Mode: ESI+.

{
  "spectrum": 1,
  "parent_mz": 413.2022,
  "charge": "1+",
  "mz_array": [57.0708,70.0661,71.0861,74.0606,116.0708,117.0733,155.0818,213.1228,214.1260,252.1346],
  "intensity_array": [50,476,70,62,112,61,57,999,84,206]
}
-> Peaks explained: 252.1346 C12H18N3O3+, 116.0708 C5H10NO2+, 71.0861 C5H11+, 70.0661 C4H8N+. Tentative composition C18H29N4O7+. Retention 327 s. Energy setting: 30.

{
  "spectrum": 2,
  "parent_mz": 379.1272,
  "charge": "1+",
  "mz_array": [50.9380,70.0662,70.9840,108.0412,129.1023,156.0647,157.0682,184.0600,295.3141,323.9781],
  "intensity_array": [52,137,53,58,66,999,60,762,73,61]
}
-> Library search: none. Ranked ion formulas (unconfirmed): C13H23N4O7S+ (score 0.32, explains 62%). By mass alone: 129.1023 C6H13N2O+. Retention 277 s. Energy setting: 30.

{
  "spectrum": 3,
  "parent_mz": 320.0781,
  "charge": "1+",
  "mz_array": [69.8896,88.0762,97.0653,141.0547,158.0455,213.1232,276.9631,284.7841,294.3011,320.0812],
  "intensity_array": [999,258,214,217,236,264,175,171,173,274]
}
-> The ion is C11H15N5NaO3S+. Another ion of the same compound would help confirm this. Some main peaks are unassigned, so the spectrum may be mixed. Retention 338 s. Energy setting: 30.

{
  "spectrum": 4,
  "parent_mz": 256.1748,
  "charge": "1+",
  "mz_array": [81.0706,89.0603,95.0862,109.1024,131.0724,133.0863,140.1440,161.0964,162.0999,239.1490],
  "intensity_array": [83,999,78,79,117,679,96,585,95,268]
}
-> [M+NH4]+ of C10H22O6; best candidate, uncertain: pentaethylene glycol, OCCOCCOCCOCCOCCO. Class: Organooxygen compounds. (p = 0.65). Retention 304 s. Energy setting: 30.
Ranked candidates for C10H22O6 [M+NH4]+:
  pentaethylene glycol, OCCOCCOCCOCCOCCO: 65%
  not listed: 35%

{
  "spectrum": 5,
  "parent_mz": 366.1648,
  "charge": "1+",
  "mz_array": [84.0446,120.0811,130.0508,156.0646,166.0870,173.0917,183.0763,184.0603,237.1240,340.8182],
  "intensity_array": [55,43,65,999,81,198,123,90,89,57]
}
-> Peaks explained: 237.1240 C12H17N2O3+, 184.0603 C8H10NO4+, 183.0763 C8H11N2O3+, 173.0917 C7H13N2O3+, 166.0870 C9H12NO2+, 130.0508 C5H8NO3+. Likely formula C17H23N3O6 ([M+H]+, ion C17H24N3O6+). Retention 360 s. Energy setting: 30.

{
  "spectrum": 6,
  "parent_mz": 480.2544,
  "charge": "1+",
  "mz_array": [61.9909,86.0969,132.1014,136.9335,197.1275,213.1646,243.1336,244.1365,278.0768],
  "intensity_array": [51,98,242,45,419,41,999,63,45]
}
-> Tentative composition C20H38N3O10+. Another ion of the same compound would help confirm this. Retention 273 s. Energy setting: 30.

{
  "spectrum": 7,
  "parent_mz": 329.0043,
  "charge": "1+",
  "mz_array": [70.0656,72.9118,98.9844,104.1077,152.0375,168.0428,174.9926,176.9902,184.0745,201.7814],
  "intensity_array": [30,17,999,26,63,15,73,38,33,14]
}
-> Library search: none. Ranked ion formulas (unconfirmed): C6H11N4O8P2+ (score 0.11, explains 71%). Retention 268 s. Energy setting: 30.

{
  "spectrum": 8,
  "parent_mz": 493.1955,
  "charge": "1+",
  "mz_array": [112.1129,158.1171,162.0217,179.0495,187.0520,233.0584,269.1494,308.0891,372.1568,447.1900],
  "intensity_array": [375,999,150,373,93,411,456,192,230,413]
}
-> Tentative composition C19H33N4O9S+. (p = 0.68). Retention 325 s. Energy setting: 30.

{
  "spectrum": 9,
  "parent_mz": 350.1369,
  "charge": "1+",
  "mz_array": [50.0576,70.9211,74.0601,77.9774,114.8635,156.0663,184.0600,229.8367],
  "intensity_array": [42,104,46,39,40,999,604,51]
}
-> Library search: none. No formula scored well. By mass alone: 156.0663 C7H10NO3+. Retention 285 s. Energy setting: 30.

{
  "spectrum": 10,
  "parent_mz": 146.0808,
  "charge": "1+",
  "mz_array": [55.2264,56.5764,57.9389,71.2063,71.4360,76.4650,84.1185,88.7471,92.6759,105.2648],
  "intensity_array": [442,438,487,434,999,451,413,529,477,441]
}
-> Tentative composition C6H12NO3+. A better scan would help confirm this. Some main peaks are unassigned, so the spectrum may be mixed. Retention 350 s. Energy setting: 30.

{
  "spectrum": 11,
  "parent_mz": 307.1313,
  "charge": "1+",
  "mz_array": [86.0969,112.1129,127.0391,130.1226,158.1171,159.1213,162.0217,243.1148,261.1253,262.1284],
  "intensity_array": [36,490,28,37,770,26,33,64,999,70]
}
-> Fragments: 158.1171 C8H16NO2+, 112.1129 C7H14N+. Likely formula C12H22N2O5S ([M+H]+, ion C12H23N2O5S+). Class: Carboxylic acids and derivatives. (p = 0.98). Retention 314 s. Energy setting: 30.
Ranked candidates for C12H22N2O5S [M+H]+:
  CCC(C)C(NC(C)C(=O)NC(CS)C(=O)O)C(=O)O (in silico): 15%
  not listed: 85%

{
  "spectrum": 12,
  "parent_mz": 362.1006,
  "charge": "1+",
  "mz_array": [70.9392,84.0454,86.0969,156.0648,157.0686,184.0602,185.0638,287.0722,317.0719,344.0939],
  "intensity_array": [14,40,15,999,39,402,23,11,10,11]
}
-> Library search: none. No formula scored well. Retention 276 s. Energy setting: 30.

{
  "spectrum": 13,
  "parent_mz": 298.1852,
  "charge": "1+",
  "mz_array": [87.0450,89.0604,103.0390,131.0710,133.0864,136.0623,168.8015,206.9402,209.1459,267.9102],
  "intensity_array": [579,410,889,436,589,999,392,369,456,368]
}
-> Main product ions: 133.0864 C6H13O3+, 103.0390 C4H7O3+. Tentative composition C12H28NO7+. Retention 332 s. Energy setting: 30.

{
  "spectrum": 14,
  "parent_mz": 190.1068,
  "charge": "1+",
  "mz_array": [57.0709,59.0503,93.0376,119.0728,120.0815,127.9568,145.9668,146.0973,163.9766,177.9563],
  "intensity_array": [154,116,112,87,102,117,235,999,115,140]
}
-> Assigned ions: 59.0503 C3H7O+, 57.0709 C4H9+. Tentative composition C8H16NO4+. Some main peaks are unassigned, so the spectrum may be mixed. Retention 296 s. Energy setting: 30.

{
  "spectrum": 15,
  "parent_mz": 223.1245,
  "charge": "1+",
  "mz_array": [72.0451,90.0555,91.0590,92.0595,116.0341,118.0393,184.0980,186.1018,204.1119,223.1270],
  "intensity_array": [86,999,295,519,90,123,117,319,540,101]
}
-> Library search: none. No formula scored well. By mass alone: 90.0555 C3H8NO2+, 72.0451 C3H6NO+. Retention 273 s. Energy setting: 30.

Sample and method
Organism: Homo sapiens
MS platform: Agilent 6545 QTOF
Strain: MDA-MB-231
Material: breast cancer cells
Genotype: control (empty vector)
Extract: 80% methanol
Sample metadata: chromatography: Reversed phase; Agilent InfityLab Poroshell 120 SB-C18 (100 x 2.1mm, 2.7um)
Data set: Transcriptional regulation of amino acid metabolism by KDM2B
